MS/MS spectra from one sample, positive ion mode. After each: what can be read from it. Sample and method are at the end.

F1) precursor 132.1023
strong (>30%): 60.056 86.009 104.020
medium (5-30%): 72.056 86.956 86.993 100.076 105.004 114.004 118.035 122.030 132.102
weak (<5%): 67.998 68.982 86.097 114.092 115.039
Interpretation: Ion C6H14NO2+, likely [M+H]+ of C6H13NO2; structure open. Some main peaks are unassigned, so the spectrum may be mixed. Retention time: 3.3 min.

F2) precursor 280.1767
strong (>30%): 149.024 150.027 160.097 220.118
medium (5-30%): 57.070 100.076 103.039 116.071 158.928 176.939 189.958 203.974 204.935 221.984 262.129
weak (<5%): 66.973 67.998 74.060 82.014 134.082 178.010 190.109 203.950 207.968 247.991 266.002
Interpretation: Low-mass fragments fit 160.097 C7H14NO3+, 116.071 C5H10NO2+, 103.039 C4H7O3+, 100.076 C5H10NO+, 57.070 C4H9+. Retention time: 3.2 min.

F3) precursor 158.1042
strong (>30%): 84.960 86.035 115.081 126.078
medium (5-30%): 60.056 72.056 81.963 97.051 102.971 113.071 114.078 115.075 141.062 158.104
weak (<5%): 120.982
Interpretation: Ion C5H12N5O+, likely [M+H]+ of C5H11N5O; structure open. A better scan would help confirm this. Confidence 0.71. Retention time: 3.5 min.

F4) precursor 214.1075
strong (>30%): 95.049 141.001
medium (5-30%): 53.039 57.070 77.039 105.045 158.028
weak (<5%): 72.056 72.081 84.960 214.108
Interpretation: Low-mass fragments fit 105.045 C6H5N2+, 95.049 C6H7O+, 77.039 C6H5+, 57.070 C4H9+, 53.039 C4H5+. Retention time: 3.3 min.

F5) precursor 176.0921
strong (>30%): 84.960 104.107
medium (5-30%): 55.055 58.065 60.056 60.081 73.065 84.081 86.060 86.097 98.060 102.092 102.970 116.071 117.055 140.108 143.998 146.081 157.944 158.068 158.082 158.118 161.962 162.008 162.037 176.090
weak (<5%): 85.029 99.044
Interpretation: Ion C7H14NO4+, likely [M+H]+ of C7H13NO4; structure open. Retention time: 3.3 min.

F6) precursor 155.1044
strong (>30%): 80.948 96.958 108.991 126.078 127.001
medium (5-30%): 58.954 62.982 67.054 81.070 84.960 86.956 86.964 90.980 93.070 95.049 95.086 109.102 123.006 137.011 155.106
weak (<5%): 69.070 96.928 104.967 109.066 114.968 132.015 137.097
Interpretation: Low-mass fragments fit 95.049 C6H7O+, 81.070 C6H9+. Retention time: 3.0 min.

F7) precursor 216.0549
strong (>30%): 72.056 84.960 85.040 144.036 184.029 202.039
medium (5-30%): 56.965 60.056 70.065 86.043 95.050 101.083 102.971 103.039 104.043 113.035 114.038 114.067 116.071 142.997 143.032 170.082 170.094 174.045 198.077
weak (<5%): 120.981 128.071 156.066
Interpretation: Losses from the precursor: CH4O to 184.029. Low-mass fragments fit 170.082 C8H12NO3+, 114.067 C4H8N3O+, 113.035 C4H5N2O2+, 101.083 C3H9N4+, 95.050 C6H7O+, 85.040 C3H5N2O+, 72.056 C2H6N3+, 70.065 C4H8N+. Retention time: 3.3 min.

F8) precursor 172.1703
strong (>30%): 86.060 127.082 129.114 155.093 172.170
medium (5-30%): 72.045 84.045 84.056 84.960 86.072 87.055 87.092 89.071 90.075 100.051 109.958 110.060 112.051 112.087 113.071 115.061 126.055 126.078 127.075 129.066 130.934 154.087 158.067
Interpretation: Ion formula probably C10H22NO+. A better scan would help confirm this. Retention time: 3.4 min.

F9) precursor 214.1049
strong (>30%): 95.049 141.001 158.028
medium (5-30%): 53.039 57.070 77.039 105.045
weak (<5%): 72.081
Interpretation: Low-mass fragments fit 105.045 C6H5N2+, 57.070 C4H9+. Retention time: 3.2 min.

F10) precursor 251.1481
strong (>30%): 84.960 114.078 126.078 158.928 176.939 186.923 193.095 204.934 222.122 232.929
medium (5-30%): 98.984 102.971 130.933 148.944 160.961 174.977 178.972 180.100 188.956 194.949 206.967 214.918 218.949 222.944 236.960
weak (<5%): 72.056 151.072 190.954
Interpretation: Reads as inorganic or metal-containing ion. Confidence 0.80. Retention time: 3.5 min.

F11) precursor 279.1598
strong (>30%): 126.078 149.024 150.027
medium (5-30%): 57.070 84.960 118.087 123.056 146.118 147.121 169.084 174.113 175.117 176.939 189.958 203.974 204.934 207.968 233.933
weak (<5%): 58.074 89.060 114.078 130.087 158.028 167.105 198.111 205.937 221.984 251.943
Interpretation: Ion C16H23O4+, likely [M+H]+ of C16H22O4; structure open. Some main peaks are unassigned, so the spectrum may be mixed. Retention time: 3.5 min.

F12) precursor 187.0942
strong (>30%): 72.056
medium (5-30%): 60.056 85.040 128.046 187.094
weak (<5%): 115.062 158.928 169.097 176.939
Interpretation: Low-mass fragments fit 72.056 C2H6N3+. Retention time: 3.3 min.

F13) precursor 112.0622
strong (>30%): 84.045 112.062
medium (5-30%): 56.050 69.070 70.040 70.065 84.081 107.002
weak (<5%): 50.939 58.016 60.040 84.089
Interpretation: The ion is C3H6N5+. Retention time: 3.1 min.

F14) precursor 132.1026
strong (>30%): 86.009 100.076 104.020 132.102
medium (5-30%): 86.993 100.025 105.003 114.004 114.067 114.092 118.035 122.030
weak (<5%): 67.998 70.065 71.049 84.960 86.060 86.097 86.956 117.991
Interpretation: Ion C6H14NO2+, likely [M+H]+ of C6H13NO2; structure open. Some main peaks are unassigned, so the spectrum may be mixed. Retention time: 2.9 min.

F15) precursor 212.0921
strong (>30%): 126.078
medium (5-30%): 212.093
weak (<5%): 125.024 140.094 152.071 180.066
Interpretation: The ion is C10H14NO4+. A better scan would help confirm this. Some main peaks are unassigned, so the spectrum may be mixed. Retention time: 3.3 min.

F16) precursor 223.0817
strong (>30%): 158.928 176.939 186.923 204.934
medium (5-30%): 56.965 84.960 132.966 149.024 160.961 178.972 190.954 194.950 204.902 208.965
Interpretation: Reads as inorganic or metal-containing ion. Confidence 0.80. Retention time: 3.2 min.

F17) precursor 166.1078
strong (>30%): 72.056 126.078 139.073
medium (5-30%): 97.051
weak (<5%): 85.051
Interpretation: Low-mass fragments fit 97.051 C3H5N4+, 72.056 C2H6N3+. Retention time: 3.3 min.

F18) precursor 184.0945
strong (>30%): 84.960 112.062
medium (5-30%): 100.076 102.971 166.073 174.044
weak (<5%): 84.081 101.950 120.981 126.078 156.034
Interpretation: Low-mass fragments fit 100.076 C5H10NO+. Retention time: 3.3 min.

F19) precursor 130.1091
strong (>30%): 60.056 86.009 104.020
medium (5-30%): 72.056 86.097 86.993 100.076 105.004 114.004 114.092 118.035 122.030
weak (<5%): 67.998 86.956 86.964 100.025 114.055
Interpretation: Ion formula probably C4H12N5+. The call may need more than this one scan. Some main peaks are unassigned, so the spectrum may be mixed. Retention time: 3.5 min.

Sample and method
MS platform: Q Exactive
Preparation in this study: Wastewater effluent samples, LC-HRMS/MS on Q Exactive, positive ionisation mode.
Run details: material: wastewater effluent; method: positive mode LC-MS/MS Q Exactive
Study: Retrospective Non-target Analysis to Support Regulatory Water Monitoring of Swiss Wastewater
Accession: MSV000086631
